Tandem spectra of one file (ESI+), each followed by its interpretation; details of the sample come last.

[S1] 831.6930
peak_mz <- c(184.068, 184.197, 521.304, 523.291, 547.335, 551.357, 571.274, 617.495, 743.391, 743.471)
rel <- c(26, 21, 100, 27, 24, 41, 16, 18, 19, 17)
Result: No confident match or formula. Elutes at 6.6 min.

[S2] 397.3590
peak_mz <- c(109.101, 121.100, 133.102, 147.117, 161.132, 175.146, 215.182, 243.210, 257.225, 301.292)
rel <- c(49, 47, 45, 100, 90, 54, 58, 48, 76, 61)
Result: No confident match or formula. Elutes at 6.8 min.

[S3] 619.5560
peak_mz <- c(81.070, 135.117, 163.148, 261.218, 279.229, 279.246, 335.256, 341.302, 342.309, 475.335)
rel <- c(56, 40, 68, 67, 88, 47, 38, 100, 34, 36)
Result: No confident match or formula. Elutes at 6.8 min.

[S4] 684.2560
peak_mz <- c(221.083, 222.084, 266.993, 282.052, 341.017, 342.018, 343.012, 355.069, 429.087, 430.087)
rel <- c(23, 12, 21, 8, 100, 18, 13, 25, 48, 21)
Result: Likely siloxane background ion. (p = 0.95). Elutes at 7.0 min.

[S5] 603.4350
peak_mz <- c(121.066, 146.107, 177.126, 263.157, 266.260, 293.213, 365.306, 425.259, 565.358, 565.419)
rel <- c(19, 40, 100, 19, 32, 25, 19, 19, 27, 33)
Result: No confident match or formula. Elutes at 7.0 min.

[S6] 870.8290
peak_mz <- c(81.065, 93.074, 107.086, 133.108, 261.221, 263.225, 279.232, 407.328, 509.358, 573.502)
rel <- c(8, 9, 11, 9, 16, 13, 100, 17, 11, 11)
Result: Best ion formula, uncertain: C57H108NO4+. Elutes at 7.2 min.
Peak formulas, by exact mass: 279.232 C18H31O2+; 263.225 C17H29NO+•; 261.221 C18H29O+; 107.086 C8H11+

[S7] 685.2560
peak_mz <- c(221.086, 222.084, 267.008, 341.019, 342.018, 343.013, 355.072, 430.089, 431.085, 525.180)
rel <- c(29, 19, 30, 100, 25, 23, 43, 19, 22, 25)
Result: Likely siloxane background ion. A better scan would help confirm this. (p = 0.93). Elutes at 7.2 min.

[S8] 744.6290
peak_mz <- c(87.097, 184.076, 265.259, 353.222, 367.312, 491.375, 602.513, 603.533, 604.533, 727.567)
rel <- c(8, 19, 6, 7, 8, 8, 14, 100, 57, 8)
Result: No annotation. Elutes at 7.3 min.

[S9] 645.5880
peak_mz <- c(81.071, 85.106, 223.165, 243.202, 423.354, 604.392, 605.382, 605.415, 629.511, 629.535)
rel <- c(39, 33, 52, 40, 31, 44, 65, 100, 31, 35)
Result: Unassigned. Elutes at 7.3 min.

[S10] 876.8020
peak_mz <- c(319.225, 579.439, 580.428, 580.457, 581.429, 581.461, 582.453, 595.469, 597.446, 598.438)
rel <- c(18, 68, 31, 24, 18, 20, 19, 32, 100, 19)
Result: Best ion formula, uncertain: C55H106NO6+. Elutes at 7.4 min.

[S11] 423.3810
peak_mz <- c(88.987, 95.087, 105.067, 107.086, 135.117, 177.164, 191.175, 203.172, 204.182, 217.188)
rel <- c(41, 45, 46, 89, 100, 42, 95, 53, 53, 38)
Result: Not annotated. Elutes at 7.5 min.

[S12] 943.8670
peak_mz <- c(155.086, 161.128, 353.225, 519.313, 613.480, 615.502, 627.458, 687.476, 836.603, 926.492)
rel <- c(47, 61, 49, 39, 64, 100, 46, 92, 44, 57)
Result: No annotation. Elutes at 7.6 min.

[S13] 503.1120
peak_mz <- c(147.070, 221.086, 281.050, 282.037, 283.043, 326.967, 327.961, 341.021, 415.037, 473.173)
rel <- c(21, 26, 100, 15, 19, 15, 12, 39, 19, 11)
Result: Likely siloxane background ion. A better scan would help confirm this. (p = 0.93). Elutes at 7.6 min.

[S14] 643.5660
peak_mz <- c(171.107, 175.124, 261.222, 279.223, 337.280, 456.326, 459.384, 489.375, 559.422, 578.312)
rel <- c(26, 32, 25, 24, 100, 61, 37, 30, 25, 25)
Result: Best ion formula, uncertain: C40H76NaO4+. This ion alone may not settle the call. Elutes at 7.8 min.

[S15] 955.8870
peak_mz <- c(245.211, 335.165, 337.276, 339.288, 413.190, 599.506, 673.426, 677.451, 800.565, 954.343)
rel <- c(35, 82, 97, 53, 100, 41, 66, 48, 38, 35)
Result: Best ion formula, uncertain: C66H115O3+. Elutes at 7.9 min.

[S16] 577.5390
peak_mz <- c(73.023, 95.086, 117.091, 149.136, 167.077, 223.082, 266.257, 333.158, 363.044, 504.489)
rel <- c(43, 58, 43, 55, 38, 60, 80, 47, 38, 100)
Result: Unassigned. Elutes at 7.9 min.

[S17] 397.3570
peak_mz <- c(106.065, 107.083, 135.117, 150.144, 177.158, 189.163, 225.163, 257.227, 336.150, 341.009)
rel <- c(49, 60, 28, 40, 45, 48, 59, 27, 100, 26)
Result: No annotation. Elutes at 8.0 min.

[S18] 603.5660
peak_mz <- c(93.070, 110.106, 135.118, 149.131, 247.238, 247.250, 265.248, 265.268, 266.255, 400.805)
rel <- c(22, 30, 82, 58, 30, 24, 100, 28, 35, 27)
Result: No confident match or formula. Elutes at 8.0 min.

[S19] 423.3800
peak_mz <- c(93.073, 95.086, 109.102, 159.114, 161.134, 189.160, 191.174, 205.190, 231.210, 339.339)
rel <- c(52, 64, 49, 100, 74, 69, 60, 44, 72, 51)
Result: Not annotated. Elutes at 8.1 min.

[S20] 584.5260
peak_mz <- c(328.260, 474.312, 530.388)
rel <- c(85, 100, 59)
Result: Best ion formula, uncertain: C35H70NO5+. Elutes at 8.1 min.

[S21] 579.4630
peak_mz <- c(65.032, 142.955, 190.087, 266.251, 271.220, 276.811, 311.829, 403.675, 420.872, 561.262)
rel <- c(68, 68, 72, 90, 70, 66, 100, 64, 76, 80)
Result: Best ion formula, uncertain: C35H63O6+. A better scan would help confirm this. Elutes at 8.2 min.

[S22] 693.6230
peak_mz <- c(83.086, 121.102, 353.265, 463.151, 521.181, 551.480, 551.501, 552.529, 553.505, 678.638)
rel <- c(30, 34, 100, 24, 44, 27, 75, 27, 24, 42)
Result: Unknown. Elutes at 8.2 min.

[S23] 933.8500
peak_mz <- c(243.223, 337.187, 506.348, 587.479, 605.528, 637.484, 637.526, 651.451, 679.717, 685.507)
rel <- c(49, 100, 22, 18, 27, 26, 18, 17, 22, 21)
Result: Unknown. Elutes at 8.3 min.

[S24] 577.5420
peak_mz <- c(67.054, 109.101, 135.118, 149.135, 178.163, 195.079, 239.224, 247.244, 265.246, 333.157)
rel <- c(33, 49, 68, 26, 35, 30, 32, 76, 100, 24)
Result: No annotation. Elutes at 8.4 min.

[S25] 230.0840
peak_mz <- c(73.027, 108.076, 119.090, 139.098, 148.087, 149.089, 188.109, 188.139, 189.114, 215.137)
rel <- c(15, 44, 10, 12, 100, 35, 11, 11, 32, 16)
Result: No annotation. Elutes at 8.6 min.

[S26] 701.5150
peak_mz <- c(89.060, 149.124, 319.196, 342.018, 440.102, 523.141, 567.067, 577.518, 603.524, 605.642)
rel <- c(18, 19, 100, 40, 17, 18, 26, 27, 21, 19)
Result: Formula candidates: C38H73N2O7S+ (score 0.14, explains 51%). Elutes at 8.6 min.

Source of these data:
Instrument: Xevo TQ MS
Sample metadata: run type: blank
Title: L psaliote H35 pure compared on three substrates
Tags: Hyperparasite fungi
